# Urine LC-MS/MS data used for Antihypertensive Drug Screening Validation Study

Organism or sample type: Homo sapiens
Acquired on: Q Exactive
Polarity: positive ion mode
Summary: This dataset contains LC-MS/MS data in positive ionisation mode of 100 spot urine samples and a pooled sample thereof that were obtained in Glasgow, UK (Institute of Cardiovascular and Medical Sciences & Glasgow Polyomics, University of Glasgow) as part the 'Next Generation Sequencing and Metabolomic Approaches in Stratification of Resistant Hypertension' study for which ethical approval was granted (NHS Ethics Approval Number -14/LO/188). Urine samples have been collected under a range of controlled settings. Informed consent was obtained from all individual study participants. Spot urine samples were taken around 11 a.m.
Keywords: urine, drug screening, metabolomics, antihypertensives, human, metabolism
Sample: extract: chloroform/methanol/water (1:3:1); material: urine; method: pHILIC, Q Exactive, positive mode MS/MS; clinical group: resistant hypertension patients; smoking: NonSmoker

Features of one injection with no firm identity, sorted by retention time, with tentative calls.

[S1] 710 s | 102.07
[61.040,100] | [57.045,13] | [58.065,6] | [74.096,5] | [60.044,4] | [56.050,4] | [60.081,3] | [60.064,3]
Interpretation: Unassigned.

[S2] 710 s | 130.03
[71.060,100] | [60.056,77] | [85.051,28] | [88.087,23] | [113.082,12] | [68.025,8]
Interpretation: Small ions: 68.025 C2H2N3+.

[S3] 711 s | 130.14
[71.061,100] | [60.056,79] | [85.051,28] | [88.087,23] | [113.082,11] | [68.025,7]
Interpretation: No confident match or formula.

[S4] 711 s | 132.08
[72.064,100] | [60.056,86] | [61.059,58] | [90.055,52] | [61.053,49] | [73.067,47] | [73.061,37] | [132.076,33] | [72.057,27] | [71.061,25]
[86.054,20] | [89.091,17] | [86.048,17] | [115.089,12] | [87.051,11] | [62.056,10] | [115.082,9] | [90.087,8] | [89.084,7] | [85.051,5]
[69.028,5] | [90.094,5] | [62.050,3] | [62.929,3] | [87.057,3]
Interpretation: No confident match or formula.

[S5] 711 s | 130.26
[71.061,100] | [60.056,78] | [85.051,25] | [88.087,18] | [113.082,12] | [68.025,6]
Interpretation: Not annotated.

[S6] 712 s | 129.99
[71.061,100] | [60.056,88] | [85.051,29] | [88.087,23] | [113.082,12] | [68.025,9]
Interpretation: No confident match or formula.

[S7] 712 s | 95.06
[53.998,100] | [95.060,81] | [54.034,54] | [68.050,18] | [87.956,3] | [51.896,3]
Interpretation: Small ions: 68.050 C4H6N+, 54.034 C3H4N+.

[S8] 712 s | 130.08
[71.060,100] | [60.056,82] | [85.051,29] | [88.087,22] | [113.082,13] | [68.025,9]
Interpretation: Unknown.

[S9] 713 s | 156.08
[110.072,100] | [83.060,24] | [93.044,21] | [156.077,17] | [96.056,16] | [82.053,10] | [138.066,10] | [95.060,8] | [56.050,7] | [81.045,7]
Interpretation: Small ions: 56.050 C3H6N+.

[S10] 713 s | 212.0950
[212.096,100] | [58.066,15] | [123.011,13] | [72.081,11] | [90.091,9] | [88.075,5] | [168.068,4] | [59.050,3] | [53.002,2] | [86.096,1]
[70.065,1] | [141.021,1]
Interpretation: Small ions: 90.091 C4H12NO+, 88.075 C4H10NO+, 86.096 C5H12N+, 72.081 C4H10N+, 59.050 C3H7O+, 58.066 C3H8N+.

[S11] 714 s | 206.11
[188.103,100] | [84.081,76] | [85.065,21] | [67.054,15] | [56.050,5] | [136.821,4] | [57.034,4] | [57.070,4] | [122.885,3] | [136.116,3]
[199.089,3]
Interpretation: Unassigned.

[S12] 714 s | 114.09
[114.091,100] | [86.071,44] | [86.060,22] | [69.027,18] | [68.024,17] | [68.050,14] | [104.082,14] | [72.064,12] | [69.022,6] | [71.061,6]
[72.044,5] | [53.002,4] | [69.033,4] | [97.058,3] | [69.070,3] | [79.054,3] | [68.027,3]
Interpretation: Small ions: 86.071 C3H8N3+, 86.060 C4H8NO+, 72.044 C3H6NO+, 71.061 C3H7N2+, 69.070 C5H9+, 69.033 C4H5O+, 68.050 C4H6N+.

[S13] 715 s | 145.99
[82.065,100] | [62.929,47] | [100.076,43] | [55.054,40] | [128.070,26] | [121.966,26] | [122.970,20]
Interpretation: Reads as inorganic or metal-containing ion. This scan alone may not settle the call.

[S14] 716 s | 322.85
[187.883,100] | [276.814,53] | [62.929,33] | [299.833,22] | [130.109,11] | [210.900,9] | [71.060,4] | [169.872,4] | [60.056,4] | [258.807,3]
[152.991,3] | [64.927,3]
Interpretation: Reads as inorganic or metal-containing ion.

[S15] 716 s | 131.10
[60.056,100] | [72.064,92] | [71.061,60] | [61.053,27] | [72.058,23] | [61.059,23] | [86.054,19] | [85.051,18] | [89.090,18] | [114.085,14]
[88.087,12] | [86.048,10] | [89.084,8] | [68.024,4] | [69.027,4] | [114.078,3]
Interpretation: No confident match or formula.

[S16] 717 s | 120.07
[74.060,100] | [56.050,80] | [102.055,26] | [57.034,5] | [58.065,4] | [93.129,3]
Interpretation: Not annotated.

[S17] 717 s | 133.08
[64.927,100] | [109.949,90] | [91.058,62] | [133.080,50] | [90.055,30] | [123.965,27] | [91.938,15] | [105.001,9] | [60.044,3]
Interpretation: The ion is C4H10N3O2+. The selected precursor is its M+1 isotope peak.

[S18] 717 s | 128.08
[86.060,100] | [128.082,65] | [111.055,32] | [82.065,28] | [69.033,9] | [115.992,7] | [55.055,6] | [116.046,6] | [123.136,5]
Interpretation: Small ions: 111.055 C5H7N2O+, 82.065 C5H8N+, 69.033 C4H5O+.

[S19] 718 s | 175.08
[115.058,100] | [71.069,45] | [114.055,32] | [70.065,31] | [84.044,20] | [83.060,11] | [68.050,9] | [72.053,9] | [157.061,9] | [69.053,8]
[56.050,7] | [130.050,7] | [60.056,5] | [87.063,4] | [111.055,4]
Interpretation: No annotation.
